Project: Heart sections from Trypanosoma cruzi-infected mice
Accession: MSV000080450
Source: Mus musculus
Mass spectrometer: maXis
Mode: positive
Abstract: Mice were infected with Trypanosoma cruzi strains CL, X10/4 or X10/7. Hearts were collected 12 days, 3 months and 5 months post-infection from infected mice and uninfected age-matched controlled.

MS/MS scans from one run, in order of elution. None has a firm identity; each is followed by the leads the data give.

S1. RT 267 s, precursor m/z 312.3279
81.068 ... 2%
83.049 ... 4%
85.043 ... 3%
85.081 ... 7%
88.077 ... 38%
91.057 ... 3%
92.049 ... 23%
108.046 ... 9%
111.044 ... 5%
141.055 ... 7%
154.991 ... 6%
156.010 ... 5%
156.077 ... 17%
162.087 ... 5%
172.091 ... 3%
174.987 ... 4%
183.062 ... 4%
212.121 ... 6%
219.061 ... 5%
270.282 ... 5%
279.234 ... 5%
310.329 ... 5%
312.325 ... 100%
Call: Ion formula probably C20H42NO+. A better scan would help confirm this.

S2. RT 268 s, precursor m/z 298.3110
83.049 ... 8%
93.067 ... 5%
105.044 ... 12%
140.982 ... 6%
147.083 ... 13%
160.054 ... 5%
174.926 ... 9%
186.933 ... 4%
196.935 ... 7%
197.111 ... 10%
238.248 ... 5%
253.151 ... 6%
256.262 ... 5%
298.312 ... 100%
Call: Ion formula probably C19H40NO+. A better scan would help confirm this.

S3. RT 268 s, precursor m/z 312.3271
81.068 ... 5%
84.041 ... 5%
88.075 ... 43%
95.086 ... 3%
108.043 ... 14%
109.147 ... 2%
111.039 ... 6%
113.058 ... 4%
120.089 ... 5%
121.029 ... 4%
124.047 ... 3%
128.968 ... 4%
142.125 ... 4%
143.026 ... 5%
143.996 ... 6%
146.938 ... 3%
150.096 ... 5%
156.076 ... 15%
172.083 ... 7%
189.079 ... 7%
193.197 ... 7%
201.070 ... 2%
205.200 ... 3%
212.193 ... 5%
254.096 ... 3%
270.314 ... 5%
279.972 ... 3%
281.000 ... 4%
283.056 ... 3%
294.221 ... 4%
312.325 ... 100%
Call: Ion formula probably C20H42NO+. A better scan would help confirm this.

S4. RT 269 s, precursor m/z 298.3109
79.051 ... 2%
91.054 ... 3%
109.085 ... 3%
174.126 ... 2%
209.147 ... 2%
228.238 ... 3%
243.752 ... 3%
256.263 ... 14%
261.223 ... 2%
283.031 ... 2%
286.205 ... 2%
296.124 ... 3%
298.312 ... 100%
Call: C19H40NO+; most likely C19H39NO as [M+H]+. No structure assigned.

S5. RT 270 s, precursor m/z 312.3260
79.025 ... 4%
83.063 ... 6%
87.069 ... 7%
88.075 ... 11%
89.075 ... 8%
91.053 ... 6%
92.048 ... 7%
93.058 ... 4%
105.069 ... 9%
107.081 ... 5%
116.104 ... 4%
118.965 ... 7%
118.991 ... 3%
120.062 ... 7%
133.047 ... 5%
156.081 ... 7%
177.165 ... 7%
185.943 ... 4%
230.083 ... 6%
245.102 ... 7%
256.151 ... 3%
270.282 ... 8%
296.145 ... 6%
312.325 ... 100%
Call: Ion formula probably C20H42NO+.

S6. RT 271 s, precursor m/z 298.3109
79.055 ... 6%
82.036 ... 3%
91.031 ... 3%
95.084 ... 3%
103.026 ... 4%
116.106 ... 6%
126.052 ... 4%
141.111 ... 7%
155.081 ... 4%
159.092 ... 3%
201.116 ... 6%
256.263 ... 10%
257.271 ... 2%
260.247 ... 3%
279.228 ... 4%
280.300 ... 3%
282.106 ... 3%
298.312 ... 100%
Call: Composition C19H40NO+; not identified further.

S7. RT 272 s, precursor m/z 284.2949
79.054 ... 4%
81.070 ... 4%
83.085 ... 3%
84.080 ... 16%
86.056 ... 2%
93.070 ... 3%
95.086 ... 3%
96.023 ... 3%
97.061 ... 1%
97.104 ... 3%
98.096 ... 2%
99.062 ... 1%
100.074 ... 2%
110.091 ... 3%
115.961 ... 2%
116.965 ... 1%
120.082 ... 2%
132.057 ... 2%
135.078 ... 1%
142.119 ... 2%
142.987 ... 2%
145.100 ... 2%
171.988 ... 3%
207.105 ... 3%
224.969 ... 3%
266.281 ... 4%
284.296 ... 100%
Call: C18H38NO+; most likely C18H37NO as [M+H]+. No structure assigned.

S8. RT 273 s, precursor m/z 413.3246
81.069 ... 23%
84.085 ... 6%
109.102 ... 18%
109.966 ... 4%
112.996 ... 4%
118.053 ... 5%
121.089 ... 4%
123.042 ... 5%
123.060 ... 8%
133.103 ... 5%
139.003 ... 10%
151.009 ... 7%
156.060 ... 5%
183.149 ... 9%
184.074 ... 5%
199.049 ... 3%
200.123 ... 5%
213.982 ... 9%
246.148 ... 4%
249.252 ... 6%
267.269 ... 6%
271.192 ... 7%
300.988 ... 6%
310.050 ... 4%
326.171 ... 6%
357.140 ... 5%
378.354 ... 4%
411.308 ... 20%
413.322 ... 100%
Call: Mass differences fit C6H10O4 to 267.269. Low-mass fragments fit 109.102 C8H13+. Formula: undetermined. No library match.

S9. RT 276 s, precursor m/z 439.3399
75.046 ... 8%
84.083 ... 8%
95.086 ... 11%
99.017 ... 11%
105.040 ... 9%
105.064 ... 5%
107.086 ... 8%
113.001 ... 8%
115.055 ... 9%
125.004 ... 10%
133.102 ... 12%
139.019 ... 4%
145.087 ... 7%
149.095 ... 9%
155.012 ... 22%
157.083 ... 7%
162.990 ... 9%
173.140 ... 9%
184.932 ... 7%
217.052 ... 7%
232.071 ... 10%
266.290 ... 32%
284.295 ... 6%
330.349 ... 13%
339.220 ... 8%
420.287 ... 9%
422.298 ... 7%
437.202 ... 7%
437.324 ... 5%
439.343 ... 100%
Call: Low-mass fragments fit 145.087 C7H13O3+, 115.055 C9H7+, 107.086 C8H11+, 95.086 C7H11+. Formula: undetermined. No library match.

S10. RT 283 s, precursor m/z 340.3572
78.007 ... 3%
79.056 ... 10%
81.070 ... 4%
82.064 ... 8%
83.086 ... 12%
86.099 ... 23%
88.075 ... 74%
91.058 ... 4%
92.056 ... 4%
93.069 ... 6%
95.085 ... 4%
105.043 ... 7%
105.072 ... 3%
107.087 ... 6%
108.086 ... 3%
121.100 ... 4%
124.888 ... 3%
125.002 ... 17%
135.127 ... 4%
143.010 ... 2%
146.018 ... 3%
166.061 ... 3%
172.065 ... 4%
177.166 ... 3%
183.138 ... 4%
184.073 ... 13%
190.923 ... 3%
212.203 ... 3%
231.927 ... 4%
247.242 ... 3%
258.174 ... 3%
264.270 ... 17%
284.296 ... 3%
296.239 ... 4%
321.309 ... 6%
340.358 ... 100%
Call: Ion formula probably C22H46NO+. A better scan would help confirm this.
Chance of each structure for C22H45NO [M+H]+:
- Docosanamide, CCCCCCCCCCCCCCCCCCCCCC(N)=O 0.10
- none of these 0.90
Peak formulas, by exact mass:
- 340.358 = C22H46NO+ precursor
- 284.296 = C18H38NO+ loss of C4H8
- 121.100 = C9H13+
- 95.085 = C7H11+
- 93.069 = C7H9+
- 88.075 = C4H10NO+
- 83.086 = C6H11+
- 82.064 = C5H8N+
- 81.070 = C6H9+

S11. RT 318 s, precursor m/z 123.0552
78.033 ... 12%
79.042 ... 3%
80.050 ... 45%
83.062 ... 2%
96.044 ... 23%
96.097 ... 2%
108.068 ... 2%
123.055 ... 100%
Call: Likely Nicotinamide, NC(=O)c1cccnc1 (C6H6N2O, [M+H]+). Class: Pyridines and derivatives.
Chance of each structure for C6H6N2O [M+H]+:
- Nicotinamide, NC(=O)c1cccnc1 0.89
- none of these 0.11
Peak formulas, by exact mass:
- 123.055 = C6H7N2O+ precursor
- 96.044 = C5H6NO+ loss of HCN
- 80.050 = C5H6N+ loss of HNCO
- 78.033 = C5H4N+ loss of CH3NO

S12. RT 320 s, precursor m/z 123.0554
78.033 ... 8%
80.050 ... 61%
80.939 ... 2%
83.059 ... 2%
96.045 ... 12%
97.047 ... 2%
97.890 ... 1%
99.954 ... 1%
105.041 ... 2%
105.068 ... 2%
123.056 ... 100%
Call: Likely Nicotinamide, NC(=O)c1cccnc1 (C6H6N2O, [M+H]+). Class: Pyridines and derivatives.
Chance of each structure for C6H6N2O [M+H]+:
- Nicotinamide, NC(=O)c1cccnc1 0.89
- none of these 0.11
Peak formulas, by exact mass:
- 123.056 = C6H7N2O+ precursor
- 96.045 = C5H6NO+ loss of HCN
- 80.050 = C5H6N+ loss of HNCO
- 78.033 = C5H4N+ loss of CH3NO

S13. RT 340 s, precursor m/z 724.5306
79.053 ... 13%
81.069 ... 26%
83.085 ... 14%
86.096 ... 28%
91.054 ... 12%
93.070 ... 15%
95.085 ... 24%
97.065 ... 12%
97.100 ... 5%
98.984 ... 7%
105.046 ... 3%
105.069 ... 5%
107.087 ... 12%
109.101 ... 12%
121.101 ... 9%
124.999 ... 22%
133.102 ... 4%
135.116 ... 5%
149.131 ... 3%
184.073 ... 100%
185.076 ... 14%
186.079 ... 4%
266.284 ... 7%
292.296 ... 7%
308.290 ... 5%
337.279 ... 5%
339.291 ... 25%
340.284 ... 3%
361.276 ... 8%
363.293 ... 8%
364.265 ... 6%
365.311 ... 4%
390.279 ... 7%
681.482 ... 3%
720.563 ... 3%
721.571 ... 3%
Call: Ion formula probably C41H75NO7P+.
Peak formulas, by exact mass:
- 364.265 = C25H34NO+
- 339.291 = C21H39O3+
- 266.284 = C18H36N+
- 184.073 = C5H15NO4P+
- 135.116 = C10H15+
- 124.999 = C2H6O4P+
- 121.101 = C9H13+
- 109.101 = C8H13+
- 105.069 = C8H9+
- 98.984 = H4O4P+
- 97.100 = C7H13+
- 97.065 = C6H9O+
- 95.085 = C7H11+
- 93.070 = C7H9+
- 91.054 = C7H7+
- 86.096 = C5H12N+
- 83.085 = C6H11+
- 81.069 = C6H9+

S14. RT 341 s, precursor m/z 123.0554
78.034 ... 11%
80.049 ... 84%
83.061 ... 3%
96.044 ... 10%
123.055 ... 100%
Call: Likely Nicotinamide, NC(=O)c1cccnc1 (C6H6N2O, [M+H]+). Class: Pyridines and derivatives.
Chance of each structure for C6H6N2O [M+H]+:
- Nicotinamide, NC(=O)c1cccnc1 0.89
- none of these 0.11
Peak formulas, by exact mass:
- 123.055 = C6H7N2O+ precursor
- 96.044 = C5H6NO+ loss of HCN
- 80.049 = C5H6N+ loss of HNCO
- 78.034 = C5H4N+ loss of CH3NO

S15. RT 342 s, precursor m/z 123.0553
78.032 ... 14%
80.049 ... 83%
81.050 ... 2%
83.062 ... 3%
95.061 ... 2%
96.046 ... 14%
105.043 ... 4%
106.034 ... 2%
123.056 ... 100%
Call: Likely Nicotinamide, NC(=O)c1cccnc1 (C6H6N2O, [M+H]+). Class: Pyridines and derivatives. A better scan would help confirm this.
Chance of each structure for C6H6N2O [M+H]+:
- Nicotinamide, NC(=O)c1cccnc1 0.82
- Isonicotinamide, NC(=O)c1ccncc1 0.05
- none of these 0.13
Peak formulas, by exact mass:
- 123.056 = C6H7N2O+ precursor
- 80.049 = C5H6N+ loss of HNCO
